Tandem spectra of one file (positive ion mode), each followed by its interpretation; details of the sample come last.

dict(title="S1", precMz=399.0473, charge="1+", ions=[(197.1281,3,"C10H17N2O2+"),(263.1385,1),(281.1491,4),(299.0996,2),(303.0284,3,"C12H13Cl2N2O3+ (C3H5NaO2 lost)"),(309.1435,1),(339.0265,40,"C13H14Cl2N2NaO3+ (C2H4O2 lost)"),(340.0295,4),(357.1300,12),(358.1330,4),(399.0475,100,"C15H18Cl2N2NaO5+ precursor")])
Result: C15H18Cl2N2NaO5+; most likely C15H18Cl2N2O5 as [M+Na]+. No structure assigned. Another ion of the same compound would help confirm this. Eluted at 198 s.

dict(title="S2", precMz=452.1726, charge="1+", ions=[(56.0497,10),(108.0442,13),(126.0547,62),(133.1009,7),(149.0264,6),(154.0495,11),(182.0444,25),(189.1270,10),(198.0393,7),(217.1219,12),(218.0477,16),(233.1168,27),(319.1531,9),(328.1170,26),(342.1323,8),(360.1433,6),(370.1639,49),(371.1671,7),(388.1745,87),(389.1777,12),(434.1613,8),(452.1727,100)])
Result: Ranked ion formulas (unconfirmed): C22H30NO7S+ (100% of fragment height). The first would be C22H29NO7S as [M+H]+. Assuming C22H30NO7S+: main product ions: 434.1613 C22H28NO6S+, 388.1745 C21H26NO6+, 370.1639 C21H24NO5+, 360.1433 C19H22NO6+, 342.1323 C19H20NO5+, 328.1170 C18H18NO5+, 319.1531 C18H23O5+, 233.1168 C14H17O3+, 218.0477 C8H12NO4S+, 217.1219 C14H17O2+, 198.0393 C8H8NO5+, 189.1270 C13H17O+, 182.0444 C8H8NO4+, 154.0495 C7H8NO3+, 149.0264 C5H9O3S+, 133.1009 C10H13+, 126.0547 C6H8NO2+, 108.0442 C6H6NO+, 56.0497 C3H6N+. Eluted at 194 s.

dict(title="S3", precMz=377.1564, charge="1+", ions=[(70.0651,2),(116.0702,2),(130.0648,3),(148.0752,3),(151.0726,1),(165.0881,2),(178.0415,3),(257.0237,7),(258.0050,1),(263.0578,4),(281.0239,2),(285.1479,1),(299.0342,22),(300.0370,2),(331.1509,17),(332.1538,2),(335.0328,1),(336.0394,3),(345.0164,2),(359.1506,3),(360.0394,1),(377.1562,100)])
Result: Mass differences fit CH2O2 to 331.1509. Fragments with one fitting formula: 130.0648 C9H8N+, 116.0702 C5H10NO2+, 70.0651 C4H8N+. Commonly read as 130.0648 (indole methylene), though other structures fit. Eluted at 196 s.

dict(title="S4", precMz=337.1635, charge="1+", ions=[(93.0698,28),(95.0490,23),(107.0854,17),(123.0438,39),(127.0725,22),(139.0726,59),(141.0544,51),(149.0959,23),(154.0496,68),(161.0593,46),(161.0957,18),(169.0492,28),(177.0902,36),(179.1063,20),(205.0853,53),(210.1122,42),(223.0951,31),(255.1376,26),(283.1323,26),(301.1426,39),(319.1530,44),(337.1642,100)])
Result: Reads as calcium adduct ion (CaC12H29N2O6+). Eluted at 196 s.

dict(title="S5", precMz=344.2417, charge="1+", ions=[(72.0807,5,"C4H10N+"),(85.0646,5,"C5H9O+"),(86.0963,14,"C5H12N+"),(101.0232,6,"C4H5O3+"),(102.0912,6,"C5H12NO+"),(109.1011,4,"C8H13+"),(123.1166,4,"C9H15+"),(129.0544,8,"C6H9O3+"),(145.0495,6,"C6H9O4+ (C12H25NO lost)"),(145.1010,4,"C11H13+ (C7H21NO5 lost)"),(185.1642,5),(187.0964,4,"C9H15O4+ (C9H19NO lost)"),(202.1079,4,"C9H16NO4+ (C9H18O lost)"),(204.1229,12,"C9H18NO4+ (C9H16O lost)"),(244.1539,53,"C12H22NO4+ (C6H12O lost)"),(245.1563,6),(258.0645,4),(260.0887,8),(304.1150,38),(313.1174,9),(327.1935,4),(344.2444,100,"C18H34NO5+ precursor")])
Result: C18H34NO5+; most likely C18H33NO5 as [M+H]+. No structure assigned. This scan alone may not settle the call. Eluted at 192 s.

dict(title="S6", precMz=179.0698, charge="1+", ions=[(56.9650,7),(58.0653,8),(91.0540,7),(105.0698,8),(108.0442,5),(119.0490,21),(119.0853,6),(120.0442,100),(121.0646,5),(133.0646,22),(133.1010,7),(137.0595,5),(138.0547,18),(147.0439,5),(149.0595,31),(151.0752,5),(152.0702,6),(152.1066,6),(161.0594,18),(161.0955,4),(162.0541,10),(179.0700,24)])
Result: C10H11O3+; most likely C10H10O3 as [M+H]+. No structure assigned. Eluted at 198 s.

dict(title="S7", precMz=483.2215, charge="1+", ions=[(69.0335,6,"C4H5O+"),(95.0490,9,"C6H7O+"),(107.0854,6,"C8H11+"),(133.1009,5,"C10H13+"),(153.0179,13,"C7H5O4+"),(155.0336,11,"C7H7O4+"),(179.1063,7,"C11H15O2+"),(205.0855,5,"C12H13O3+"),(207.0649,7,"C11H11O4+"),(207.1010,5,"C12H15O3+"),(223.0954,6,"C12H15O4+"),(291.1586,4,"C17H23O4+ (C7H12O6 lost)"),(301.1428,23,"C18H21O4+ (C6H14O6 lost)"),(319.1532,100,"C18H23O5+ (C6H12O5 lost)"),(320.1566,12),(483.2211,8,"C24H35O10+ precursor")])
Result: Ion formula probably C24H35O10+. Eluted at 192 s.

dict(title="S8", precMz=333.1661, charge="1+", ions=[(81.0686,1),(95.0478,3),(121.0646,3,"C8H9O+"),(153.0179,5,"C7H5O4+ (C10H21NaO lost)"),(155.0335,2,"C7H7O4+ (C10H19NaO lost)"),(163.0725,3,"C8H12NaO2+ (C9H14O3 lost)"),(169.0128,4,"C7H5O5+ (C10H21Na lost)"),(171.0284,5,"C7H7O5+ (C10H19Na lost)"),(186.0548,2),(189.0540,1),(197.0440,2,"C9H9O5+ (C8H17Na lost)"),(205.0493,2),(223.0595,2),(270.0638,2),(285.0750,1),(303.0859,1),(303.1560,10,"C16H24NaO4+ (CH2O lost)"),(304.1596,1),(315.1218,4),(315.1557,28,"C17H24NaO4+ (H2O lost)"),(316.1586,3),(333.1664,100,"C17H26NaO5+ precursor")])
Result: Ion formula probably C17H26NaO5+. Eluted at 195 s.

dict(title="S9", precMz=477.2220, charge="1+", ions=[(62.0602,4,"C2H8NO+"),(70.0287,4),(84.0442,4),(114.0547,18,"C5H8NO2+"),(128.0703,100,"C6H10NO2+"),(130.0861,13,"C6H12NO2+"),(136.0391,3),(138.0547,8,"C7H8NO2+"),(147.1165,4),(174.0757,22,"C7H12NO4+"),(182.0444,15,"C8H8NO4+"),(199.1086,6),(201.0867,16,"C8H13N2O4+"),(217.1219,7,"C14H17O2+"),(233.1167,8,"C14H17O3+"),(243.0971,13,"C10H15N2O5+"),(258.0641,4),(305.1375,15,"C17H21O5+ (C7H12N2O3 lost)"),(416.1698,6,"C22H26NO7+ (C2H7NO lost)"),(433.1702,6),(459.2163,7),(477.2230,85,"C24H33N2O8+ precursor")])
Result: Ion formula probably C24H33N2O8+. Eluted at 193 s.

dict(title="S10", precMz=261.1484, charge="1+", ions=[(68.9971,16,"C3HO2+ (C13H20O lost)"),(81.0698,14,"C6H9+ (C10H12O3 lost)"),(97.0282,15,"C5H5O2+ (C11H16O lost)"),(99.0439,14,"C5H7O2+ (C11H14O lost)"),(105.0697,19,"C8H9+ (C8H12O3 lost)"),(113.0231,74,"C5H5O3+ (C11H16 lost)"),(120.0571,30,"C8H8O+•"),(145.1009,42,"C11H13+ (C5H8O3 lost)"),(147.1165,51,"C11H15+ (C5H6O3 lost)"),(149.1323,16,"C11H17+ (C5H4O3 lost)"),(151.0749,18,"C9H11O2+ (C7H10O lost)"),(163.0750,17,"C10H11O2+ (C6H10O lost)"),(175.1113,18,"C12H15O+ (C4H6O2 lost)"),(177.0907,33,"C11H13O2+ (C5H8O lost)"),(198.0067,15),(205.0856,34,"C12H13O3+ (C4H8 lost)"),(215.0702,17),(216.0176,46),(217.0871,18),(217.1218,69,"C14H17O2+ (C2H4O lost)"),(243.1374,26,"C16H19O2+ (H2O lost)"),(261.1485,100,"C16H21O3+ precursor")])
Result: Ion formula probably C16H21O3+. This scan alone may not settle the call. Eluted at 202 s.

dict(title="S11", precMz=269.1492, charge="1+", ions=[(82.0642,2,"C5H8N+ (C8H13NO4 lost)"),(114.0548,3,"C5H8NO2+ (C8H13NO2 lost)"),(138.1275,8,"C9H16N+ (C4H5NO4 lost)"),(156.0651,5,"C7H10NO3+ (C6H11NO lost)"),(156.1015,3,"C8H14NO2+ (C5H7NO2 lost)"),(163.0726,3),(177.0883,3),(178.1223,7,"C11H16NO+ (C2H5NO3 lost)"),(180.1018,3,"C10H14NO2+ (C3H7NO2 lost)"),(196.1333,2,"C11H18NO2+ (C2H3NO2 lost)"),(198.1121,8,"C10H16NO3+ (C3H5NO lost)"),(208.0963,2,"C11H14NO3+ (C2H7NO lost)"),(212.0784,5,"C9H12N2O4+•"),(223.1437,27,"C12H19N2O2+ (CH2O2 lost)"),(224.1277,28,"C12H18NO3+ (CH3NO lost)"),(225.1314,2),(228.0602,15),(241.1542,11,"C12H21N2O3+ (CO lost)"),(246.0711,9),(252.0672,2),(252.1226,6,"C13H18NO4+ (NH3 lost)"),(269.1497,100,"C13H21N2O4+ precursor")])
Result: Ion formula probably C13H21N2O4+. Eluted at 202 s.

dict(title="S12", precMz=331.1147, charge="1+", ions=[(72.0806,1),(86.0962,1),(109.1008,1,"C8H13+"),(120.0569,1),(144.0805,1),(151.0729,1,"C7H12NaO2+ (C9H8O4 lost)"),(153.0178,8,"C7H5O4+ (C9H15NaO2 lost)"),(163.0723,11,"C8H12NaO2+ (C8H8O4 lost)"),(165.0543,4,"C9H9O3+ (C7H11NaO3 lost)"),(171.0283,2,"C7H7O5+ (C9H13NaO lost)"),(177.0880,5,"C9H14NaO2+ (C7H6O4 lost)"),(191.0313,1,"C8H8NaO4+ (C8H12O2 lost)"),(207.0985,4,"C10H16NaO3+ (C6H4O3 lost)"),(225.0748,3,"C11H13O5+ (C5H7NaO lost)"),(233.0415,4,"C10H10NaO5+ (C6H10O lost)"),(239.1238,1),(289.1032,1,"C14H18NaO5+ (C2H2O lost)"),(301.1403,3),(313.1060,2),(313.1409,6),(313.2132,1),(331.1148,100,"C16H20NaO6+ precursor")])
Result: C16H20NaO6+; most likely C16H20O6 as [M+Na]+. No structure assigned. This scan alone may not settle the call. Eluted at 204 s.
Ranked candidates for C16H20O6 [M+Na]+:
- 15% 11-Hydroxycurvularin, CC1CCCC(O)CC(=O)c2c(O)cc(O)cc2CC(=O)O1
- 85% other

dict(title="S13", precMz=167.1066, charge="1+", ions=[(67.0542,8,"C5H7+ (C5H8O2 lost)"),(79.0541,35,"C6H7+ (C4H8O2 lost)"),(81.0697,17,"C6H9+ (C4H6O2 lost)"),(83.0490,11,"C5H7O+ (C5H8O lost)"),(84.9595,26),(93.0697,34,"C7H9+ (C3H6O2 lost)"),(97.0646,19,"C6H9O+ (C4H6O lost)"),(102.9701,7),(105.0697,7,"C8H9+ (C2H6O2 lost)"),(107.0489,9,"C7H7O+ (C3H8O lost)"),(107.0853,14,"C8H11+ (C2H4O2 lost)"),(111.0439,11,"C6H7O2+ (C4H8 lost)"),(111.0802,6,"C7H11O+ (C3H4O lost)"),(121.0647,11,"C8H9O+ (C2H6O lost)"),(121.1010,65,"C9H13+ (CH2O2 lost)"),(123.0802,13,"C8H11O+ (C2H4O lost)"),(124.0755,12),(125.0595,41,"C7H9O2+ (C3H6 lost)"),(139.0752,17,"C8H11O2+ (C2H4 lost)"),(149.0595,100),(149.0957,16,"C10H13O+ (H2O lost)"),(167.1061,36,"C10H15O2+ precursor")])
Result: C10H15O2+; most likely C10H14O2 as [M+H]+. No structure assigned. Eluted at 199 s.

dict(title="S14", precMz=371.2054, charge="1+", ions=[(83.0490,5,"C5H7O+"),(85.0646,8,"C5H9O+"),(105.0696,4),(107.0853,3),(111.0438,100,"C6H7O2+"),(112.0470,3),(113.0594,8,"C6H9O2+"),(129.0544,27,"C6H9O3+"),(135.1166,14,"C10H15+"),(145.1009,12,"C11H13+"),(147.0649,5,"C6H11O4+"),(147.1165,5,"C11H15+"),(153.0906,4),(163.1114,47,"C11H15O+"),(181.1220,6,"C11H17O2+ (C8H14O5 lost)"),(191.1062,10,"C12H15O2+ (C7H16O5 lost)"),(209.1167,4),(227.1267,7,"C12H19O4+ (C7H12O3 lost)"),(275.1638,4),(293.1740,25,"C17H25O4+ (C2H6O3 lost)"),(311.1845,80,"C17H27O5+ (C2H4O2 lost)"),(312.1880,9)])
Result: C19H31O7+; most likely C19H30O7 as [M+H]+. No structure assigned. Eluted at 200 s.

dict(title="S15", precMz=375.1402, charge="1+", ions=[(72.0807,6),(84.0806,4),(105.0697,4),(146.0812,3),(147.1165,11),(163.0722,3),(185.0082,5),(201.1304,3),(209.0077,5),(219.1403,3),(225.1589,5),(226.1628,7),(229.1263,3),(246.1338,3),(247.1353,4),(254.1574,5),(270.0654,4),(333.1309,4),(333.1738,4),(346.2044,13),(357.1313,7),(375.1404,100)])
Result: Mass differences fit C2H2O to 333.1309. Fragments with one fitting formula: 147.1165 C11H15+, 146.0812 C6H12NO3+, 105.0697 C8H9+, 84.0806 C5H10N+, 72.0807 C4H10N+. Commonly read as 84.0806 (lysine or pipecolate immonium), though other structures fit. Eluted at 204 s.

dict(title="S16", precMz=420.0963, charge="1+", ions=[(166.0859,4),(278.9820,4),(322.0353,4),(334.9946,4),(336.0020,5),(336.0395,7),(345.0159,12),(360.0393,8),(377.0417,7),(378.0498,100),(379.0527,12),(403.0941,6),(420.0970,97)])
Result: Reads as iron adduct ion (FeC18H24N2O6+). Eluted at 196 s.

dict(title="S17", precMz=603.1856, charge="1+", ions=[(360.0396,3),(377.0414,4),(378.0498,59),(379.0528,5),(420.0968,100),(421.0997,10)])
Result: Ranked ion formulas (unconfirmed): C31H33ClN2NaO7+ (100% of fragment height). Eluted at 196 s.

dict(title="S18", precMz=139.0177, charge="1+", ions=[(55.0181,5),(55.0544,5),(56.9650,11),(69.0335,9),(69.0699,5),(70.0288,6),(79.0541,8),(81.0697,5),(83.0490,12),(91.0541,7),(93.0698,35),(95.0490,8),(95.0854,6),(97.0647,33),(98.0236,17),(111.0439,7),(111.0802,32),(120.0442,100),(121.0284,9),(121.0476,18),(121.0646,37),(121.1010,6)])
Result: Fragments with one fitting formula: 55.0544 C4H7+. Eluted at 193 s.

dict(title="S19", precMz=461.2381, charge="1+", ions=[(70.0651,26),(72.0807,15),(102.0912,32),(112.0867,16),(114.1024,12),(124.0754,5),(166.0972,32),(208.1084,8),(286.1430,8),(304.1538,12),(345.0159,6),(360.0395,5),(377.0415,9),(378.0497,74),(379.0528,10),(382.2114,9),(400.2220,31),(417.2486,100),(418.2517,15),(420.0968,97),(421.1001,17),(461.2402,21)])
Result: Mass differences fit CO2 to 417.2486. Fragments with one fitting formula: 166.0972 C8H12N3O+, 124.0754 C7H10NO+, 114.1024 C5H12N3+, 112.0867 C5H10N3+, 102.0912 C5H12NO+, 72.0807 C4H10N+, 70.0651 C4H8N+. Commonly read as 70.0651 (proline immonium), though other structures fit. Eluted at 200 s.

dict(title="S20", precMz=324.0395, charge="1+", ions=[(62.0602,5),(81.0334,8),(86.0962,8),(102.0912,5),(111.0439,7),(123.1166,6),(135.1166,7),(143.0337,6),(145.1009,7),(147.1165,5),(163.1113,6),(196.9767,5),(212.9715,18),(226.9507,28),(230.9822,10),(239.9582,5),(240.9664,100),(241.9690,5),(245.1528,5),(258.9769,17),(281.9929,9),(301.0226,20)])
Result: Fragments with one fitting formula: 143.0337 C6H7O4+, 123.1166 C9H15+, 111.0439 C6H7O2+, 102.0912 C5H12NO+, 86.0962 C5H12N+, 81.0334 C5H5O+, 62.0602 C2H8NO+. Ranked ion formulas (unconfirmed): C12H16Cl2NO5+ (80% of fragment height). Eluted at 201 s.

dict(title="S21", precMz=453.2101, charge="1+", ions=[(95.0489,8,"C6H7O+"),(107.0853,6,"C8H11+"),(126.0546,4),(133.1008,5,"C10H13+"),(151.0724,14),(153.0179,12,"C7H5O4+"),(155.0336,11,"C7H7O4+"),(165.0880,8),(179.1063,7,"C11H15O2+"),(195.0986,13),(205.0853,4),(207.0649,6,"C11H11O4+"),(207.1010,5,"C12H15O3+"),(223.0954,6,"C12H15O4+"),(227.1246,4),(291.1590,3),(301.1428,22,"C18H21O4+ (C5H12O5 lost)"),(319.1531,100,"C18H23O5+ (C5H10O4 lost)"),(320.1565,11),(435.1983,4),(453.2082,14,"C23H33O9+ precursor")])
Result: Ion formula probably C23H33O9+. Eluted at 197 s.

dict(title="S22", precMz=201.1117, charge="1+", ions=[(57.0705,13,"C4H9+ (C6H8O4 lost)"),(79.0540,25,"C6H7+ (C4H10O4 lost)"),(81.0697,12,"C6H9+ (C4H8O4 lost)"),(93.0697,25,"C7H9+ (C3H8O4 lost)"),(95.0853,12,"C7H11+ (C3H6O4 lost)"),(109.1010,17,"C8H13+ (C2H4O4 lost)"),(119.0853,22,"C9H11+ (CH6O4 lost)"),(121.1010,23,"C9H13+ (CH4O4 lost)"),(123.0801,10,"C8H11O+ (C2H6O3 lost)"),(132.0805,12),(137.0958,25,"C9H13O+ (CH2O2 + H2O lost)"),(145.0492,16,"C6H9O4+ (C4H8 lost)"),(147.0801,21,"C10H11O+ (3 H2O lost)"),(148.0516,10),(155.0962,15),(157.0579,19),(158.0521,10),(158.0811,11),(159.0914,100),(165.0907,84,"C10H13O2+ (2 H2O lost)"),(183.1022,55,"C10H15O3+ (H2O lost)"),(201.1131,40,"C10H17O4+ precursor")])
Result: The ion is C10H17O4+. Eluted at 204 s.

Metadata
Species: Alternaria
Mass spectrometer: Q Exactive
Study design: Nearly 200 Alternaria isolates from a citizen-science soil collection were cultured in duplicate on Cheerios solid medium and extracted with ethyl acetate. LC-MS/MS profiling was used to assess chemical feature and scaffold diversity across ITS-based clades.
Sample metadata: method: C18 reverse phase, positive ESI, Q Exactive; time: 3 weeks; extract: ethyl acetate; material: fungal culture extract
Data set: Chemical and Genetic Fungal Diversity
